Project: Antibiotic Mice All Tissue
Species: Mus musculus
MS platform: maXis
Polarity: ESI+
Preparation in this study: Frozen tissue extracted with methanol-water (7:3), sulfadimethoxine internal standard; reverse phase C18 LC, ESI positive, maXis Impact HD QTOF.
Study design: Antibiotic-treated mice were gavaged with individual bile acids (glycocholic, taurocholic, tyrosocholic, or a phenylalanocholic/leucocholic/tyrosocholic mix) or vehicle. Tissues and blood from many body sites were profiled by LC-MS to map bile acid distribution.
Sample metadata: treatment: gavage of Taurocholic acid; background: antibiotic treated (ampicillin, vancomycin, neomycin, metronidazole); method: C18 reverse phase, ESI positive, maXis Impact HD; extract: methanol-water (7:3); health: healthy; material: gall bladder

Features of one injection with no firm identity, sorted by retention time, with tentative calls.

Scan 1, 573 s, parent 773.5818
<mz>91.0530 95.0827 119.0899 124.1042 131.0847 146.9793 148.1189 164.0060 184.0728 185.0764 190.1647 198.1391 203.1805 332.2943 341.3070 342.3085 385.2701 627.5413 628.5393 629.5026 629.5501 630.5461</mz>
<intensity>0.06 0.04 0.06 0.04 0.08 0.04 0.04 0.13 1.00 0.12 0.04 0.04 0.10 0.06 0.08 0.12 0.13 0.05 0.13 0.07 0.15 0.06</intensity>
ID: Ion C42H82N2O8P+, likely [M+NH4]+ of C42H78NO8P; structure open. Likely class: Glycerophospholipids.
Peaks: 91.0530 C7H7+; 131.0847 C10H11+; 332.2943 C22H38NO+; 628.5393 C37H75NO4P+

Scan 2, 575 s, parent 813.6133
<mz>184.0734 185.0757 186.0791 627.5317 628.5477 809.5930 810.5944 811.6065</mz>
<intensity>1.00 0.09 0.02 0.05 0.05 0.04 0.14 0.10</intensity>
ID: Ion formula probably C45H86N2O8P+. This ion alone may not settle the call.

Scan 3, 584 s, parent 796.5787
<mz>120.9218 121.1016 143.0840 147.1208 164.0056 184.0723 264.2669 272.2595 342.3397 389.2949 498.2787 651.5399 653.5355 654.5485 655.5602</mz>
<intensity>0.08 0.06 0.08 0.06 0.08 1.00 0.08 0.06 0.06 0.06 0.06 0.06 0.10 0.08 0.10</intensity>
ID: Ion formula C45H83NO8P+; adduct and structure open. Likely class: Glycerophospholipids. A better scan would help confirm this.
Peaks: 121.1016 C9H13+; 143.0840 C11H11+; 264.2669 C18H34N+; 655.5602 C43H75O4+

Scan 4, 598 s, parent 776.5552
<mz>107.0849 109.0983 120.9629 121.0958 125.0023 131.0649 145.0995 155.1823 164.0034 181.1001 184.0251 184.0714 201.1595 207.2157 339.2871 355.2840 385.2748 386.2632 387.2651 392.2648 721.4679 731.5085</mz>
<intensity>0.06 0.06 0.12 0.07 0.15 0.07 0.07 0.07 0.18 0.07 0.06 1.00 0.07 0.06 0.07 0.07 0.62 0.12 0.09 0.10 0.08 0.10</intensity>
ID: Ion formula probably C45H79NO7P+. Likely class: Glycerophospholipids.
Peaks: 107.0849 C8H11+; 145.0995 C11H13+; 181.1001 C14H13+; 339.2871 C21H39O3+; 355.2840 C21H39O4+; 386.2632 C17H41NO6P+

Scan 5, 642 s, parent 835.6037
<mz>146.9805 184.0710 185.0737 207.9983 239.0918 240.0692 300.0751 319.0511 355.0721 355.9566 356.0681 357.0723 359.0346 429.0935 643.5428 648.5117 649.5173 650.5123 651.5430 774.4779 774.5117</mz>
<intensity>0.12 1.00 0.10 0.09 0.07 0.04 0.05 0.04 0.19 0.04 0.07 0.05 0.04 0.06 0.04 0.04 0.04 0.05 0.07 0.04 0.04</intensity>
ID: Ion formula probably C48H85NO8P+. What was isolated is the M+1 isotope of that ion.
